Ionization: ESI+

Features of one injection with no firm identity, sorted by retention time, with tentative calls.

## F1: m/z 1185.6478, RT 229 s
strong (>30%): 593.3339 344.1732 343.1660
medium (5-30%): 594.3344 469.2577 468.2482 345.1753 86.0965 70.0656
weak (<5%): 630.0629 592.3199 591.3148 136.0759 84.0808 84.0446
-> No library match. No formula scored well. Low-mass fragments fit 86.0965 C5H12N+, 70.0656 C4H8N+.

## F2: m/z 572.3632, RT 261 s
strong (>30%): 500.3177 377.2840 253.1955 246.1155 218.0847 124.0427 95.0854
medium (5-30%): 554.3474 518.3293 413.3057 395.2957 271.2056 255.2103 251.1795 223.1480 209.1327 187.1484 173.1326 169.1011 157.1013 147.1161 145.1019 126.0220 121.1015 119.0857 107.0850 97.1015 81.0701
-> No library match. No formula scored well. Low-mass fragments fit 173.1326 C13H17+, 169.1011 C13H13+, 157.1013 C12H13+, 145.1019 C11H13+, 121.1015 C9H13+, 119.0857 C9H11+, 107.0850 C8H11+, 97.1015 C7H13+, 95.0854 C7H11+, 81.0701 C6H9+.

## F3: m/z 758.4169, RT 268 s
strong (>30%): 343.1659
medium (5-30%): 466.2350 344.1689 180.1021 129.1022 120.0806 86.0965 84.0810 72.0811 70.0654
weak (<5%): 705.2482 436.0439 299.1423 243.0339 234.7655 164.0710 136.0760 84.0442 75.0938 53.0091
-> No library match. No formula scored well. Low-mass fragments fit 129.1022 C6H13N2O+, 120.0806 C8H10N+, 86.0965 C5H12N+, 84.0810 C5H10N+, 72.0811 C4H10N+, 70.0654 C4H8N+.

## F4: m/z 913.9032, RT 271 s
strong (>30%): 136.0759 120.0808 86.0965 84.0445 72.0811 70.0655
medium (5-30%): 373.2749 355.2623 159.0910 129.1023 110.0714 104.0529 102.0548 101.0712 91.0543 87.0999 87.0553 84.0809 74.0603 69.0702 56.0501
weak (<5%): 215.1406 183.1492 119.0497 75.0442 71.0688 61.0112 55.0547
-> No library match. No formula scored well. Low-mass fragments fit 136.0759 C8H10NO+, 129.1023 C6H13N2O+, 120.0808 C8H10N+, 110.0714 C5H8N3+, 102.0548 C4H8NO2+, 101.0712 C4H9N2O+, 91.0543 C7H7+, 87.0553 C3H7N2O+, 86.0965 C5H12N+, 84.0809 C5H10N+, 84.0445 C4H6NO+, 74.0603 C3H8NO+, 72.0811 C4H10N+, 70.0655 C4H8N+, 69.0702 C5H9+, 56.0501 C3H6N+.

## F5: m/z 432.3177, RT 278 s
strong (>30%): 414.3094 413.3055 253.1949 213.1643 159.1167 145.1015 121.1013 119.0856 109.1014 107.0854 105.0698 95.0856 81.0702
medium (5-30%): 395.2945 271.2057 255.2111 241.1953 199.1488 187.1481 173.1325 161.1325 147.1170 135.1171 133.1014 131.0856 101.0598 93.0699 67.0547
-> Ion formula probably C27H43O4+. The selected precursor is its M+1 isotope peak. (p = 0.84)

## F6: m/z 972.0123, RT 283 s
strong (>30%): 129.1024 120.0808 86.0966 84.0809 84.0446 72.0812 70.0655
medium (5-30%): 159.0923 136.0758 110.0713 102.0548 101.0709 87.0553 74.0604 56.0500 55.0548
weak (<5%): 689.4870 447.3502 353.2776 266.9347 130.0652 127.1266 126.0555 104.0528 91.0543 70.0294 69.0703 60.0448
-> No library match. No formula scored well. Low-mass fragments fit 159.0923 C10H11N2+, 136.0758 C8H10NO+, 129.1024 C6H13N2O+, 120.0808 C8H10N+, 110.0713 C5H8N3+, 102.0548 C4H8NO2+, 101.0709 C4H9N2O+, 87.0553 C3H7N2O+, 86.0966 C5H12N+, 84.0809 C5H10N+, 84.0446 C4H6NO+, 74.0604 C3H8NO+, 72.0812 C4H10N+, 70.0655 C4H8N+, 56.0500 C3H6N+, 55.0548 C4H7+.

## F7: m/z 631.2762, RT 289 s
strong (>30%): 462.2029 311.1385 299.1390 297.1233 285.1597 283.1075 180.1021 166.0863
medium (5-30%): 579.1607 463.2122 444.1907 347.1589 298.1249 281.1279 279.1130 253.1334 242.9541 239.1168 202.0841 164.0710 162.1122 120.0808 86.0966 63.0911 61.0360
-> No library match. No formula scored well. Low-mass fragments fit 120.0808 C8H10N+, 86.0966 C5H12N+.

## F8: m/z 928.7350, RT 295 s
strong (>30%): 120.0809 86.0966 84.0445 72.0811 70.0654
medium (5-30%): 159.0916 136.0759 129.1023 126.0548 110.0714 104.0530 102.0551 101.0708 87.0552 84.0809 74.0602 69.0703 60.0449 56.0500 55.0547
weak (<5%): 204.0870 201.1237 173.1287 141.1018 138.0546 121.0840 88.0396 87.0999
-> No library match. No formula scored well. Low-mass fragments fit 159.0916 C10H11N2+, 136.0759 C8H10NO+, 129.1023 C6H13N2O+, 120.0809 C8H10N+, 110.0714 C5H8N3+, 102.0551 C4H8NO2+, 101.0708 C4H9N2O+, 87.0552 C3H7N2O+, 86.0966 C5H12N+, 84.0809 C5H10N+, 84.0445 C4H6NO+, 74.0602 C3H8NO+, 72.0811 C4H10N+, 70.0654 C4H8N+, 69.0703 C5H9+, 60.0449 C2H6NO+, 56.0500 C3H6N+, 55.0547 C4H7+.
